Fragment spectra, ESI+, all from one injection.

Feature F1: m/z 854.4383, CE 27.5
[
495.2951:100 <C27H43O8+>
285.1696:87 <C15H25O5+>
81.0342:85 <C5H5O+>
211.1329:79 <C12H19O3+>
193.1224:54 <C12H17O2+>
267.1590:47 <C15H23O4+>
459.2737:41 <C27H39O6+>
477.2847:36 <C27H41O7+>
91.0548:36 <C7H7+>
95.0497:34 <C6H7O+>
]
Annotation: Best ion formula, uncertain: C39H68NO19+. (p = 0.63).

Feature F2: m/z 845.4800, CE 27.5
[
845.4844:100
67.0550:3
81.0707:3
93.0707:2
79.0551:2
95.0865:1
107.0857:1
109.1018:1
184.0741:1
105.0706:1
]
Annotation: Low-mass fragments fit 109.1018 C8H13+, 107.0857 C8H11+.

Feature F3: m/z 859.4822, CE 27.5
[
859.4808:100 <C45H72NaO14+ precursor>
551.2825:5 <C27H44NaO10+>
67.0550:5 <C5H7+>
841.4675:4
81.0706:4 <C6H9+>
91.0549:4 <C7H7+>
79.0550:4 <C6H7+>
61.0293:4 <C2H5O2+>
85.0289:3 <C4H5O2+>
73.0292:3 <C3H5O2+>
]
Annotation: Best ion formula, uncertain: C45H72NaO14+. (p = 0.65).

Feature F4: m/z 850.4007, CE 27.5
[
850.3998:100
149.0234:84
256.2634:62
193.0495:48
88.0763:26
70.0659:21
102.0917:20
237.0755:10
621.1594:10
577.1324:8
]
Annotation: Low-mass fragments fit 102.0917 C5H12NO+, 88.0763 C4H10NO+.

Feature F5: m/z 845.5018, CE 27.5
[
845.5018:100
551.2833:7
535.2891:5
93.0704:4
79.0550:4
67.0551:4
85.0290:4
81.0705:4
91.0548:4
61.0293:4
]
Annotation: Low-mass fragments fit 93.0704 C7H9+, 91.0548 C7H7+, 85.0290 C4H5O2+, 81.0705 C6H9+. Possible markers: 91.0548 (benzyl or tropylium).

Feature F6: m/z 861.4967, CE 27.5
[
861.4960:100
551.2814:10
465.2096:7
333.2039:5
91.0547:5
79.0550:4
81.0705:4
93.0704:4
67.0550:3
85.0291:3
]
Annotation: Low-mass fragments fit 93.0704 C7H9+, 91.0547 C7H7+, 81.0705 C6H9+. Possible markers: 91.0547 (benzyl or tropylium).

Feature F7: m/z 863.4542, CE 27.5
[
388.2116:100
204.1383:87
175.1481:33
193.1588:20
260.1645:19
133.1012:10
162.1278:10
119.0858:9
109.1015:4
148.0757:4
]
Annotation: Low-mass fragments fit 162.1278 C11H16N+, 133.1012 C10H13+, 119.0858 C9H11+.

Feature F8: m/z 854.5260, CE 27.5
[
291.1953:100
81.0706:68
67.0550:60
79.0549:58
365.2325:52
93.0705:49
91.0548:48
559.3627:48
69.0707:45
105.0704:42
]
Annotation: Low-mass fragments fit 105.0704 C8H9+, 93.0705 C7H9+, 91.0548 C7H7+. Possible markers: 91.0548 (benzyl or tropylium).

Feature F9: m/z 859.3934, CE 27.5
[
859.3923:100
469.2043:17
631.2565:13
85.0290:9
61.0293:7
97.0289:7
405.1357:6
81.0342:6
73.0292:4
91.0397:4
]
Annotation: Low-mass fragments fit 97.0289 C5H5O2+, 85.0290 C4H5O2+.

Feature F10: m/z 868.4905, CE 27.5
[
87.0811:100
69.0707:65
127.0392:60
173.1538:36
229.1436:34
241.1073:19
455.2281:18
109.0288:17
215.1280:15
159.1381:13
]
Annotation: Low-mass fragments fit 173.1538 C10H21O2+, 159.1381 C9H19O2+, 127.0392 C6H7O3+, 109.0288 C6H5O2+.

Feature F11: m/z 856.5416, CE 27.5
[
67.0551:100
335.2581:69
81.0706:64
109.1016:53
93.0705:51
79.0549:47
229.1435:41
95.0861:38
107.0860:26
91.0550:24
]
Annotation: Low-mass fragments fit 109.1016 C8H13+, 107.0860 C8H11+, 95.0861 C7H11+, 93.0705 C7H9+.

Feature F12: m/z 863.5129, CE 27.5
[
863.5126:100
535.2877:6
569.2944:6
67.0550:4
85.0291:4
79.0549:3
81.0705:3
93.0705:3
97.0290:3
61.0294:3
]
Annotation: Low-mass fragments fit 97.0290 C5H5O2+, 93.0705 C7H9+.

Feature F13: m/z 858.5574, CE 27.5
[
81.0706:100 <C6H9+>
67.0551:99 <C5H7+>
93.0704:86 <C7H9+>
79.0549:77 <C6H7+>
91.0548:67 <C7H7+>
105.0703:52 <C8H9+>
95.0862:52 <C7H11+>
269.1742:46 <C15H25O4+>
69.0707:45 <C5H9+>
107.0860:43 <C8H11+>
]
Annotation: Best ion formula, uncertain: C45H80NO14+. (p = 0.81).

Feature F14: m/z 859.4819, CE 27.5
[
859.4811:100 <C45H72NaO14+ precursor>
67.0551:6 <C5H7+>
81.0706:6 <C6H9+>
551.2827:5 <C27H44NaO10+>
549.2674:4 <C27H42NaO10+>
79.0549:4 <C6H7+>
93.0705:4 <C7H9+>
69.0707:4 <C5H9+>
243.0834:4 <C9H16NaO6+>
97.0290:3 <C5H5O2+>
]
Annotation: Best ion formula, uncertain: C45H72NaO14+. (p = 0.65).

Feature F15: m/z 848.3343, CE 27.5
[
137.0598:100 <C8H9O2+>
175.0754:28 <C11H11O2+>
205.0861:14 <C12H13O3+>
85.0291:11 <C4H5O2+>
235.0966:10 <C13H15O4+>
115.0394:9 <C5H7O3+>
187.0755:8 <C12H11O2+>
81.0342:8 <C5H5O+>
103.0395:7 <C4H7O3+>
388.2119:7 <C22H30NO5+>
]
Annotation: Best ion formula, uncertain: C41H54NO18+. (p = 0.58).

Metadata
Species named by the depositors: Stemona japonica
MS platform: Q Exactive
Project: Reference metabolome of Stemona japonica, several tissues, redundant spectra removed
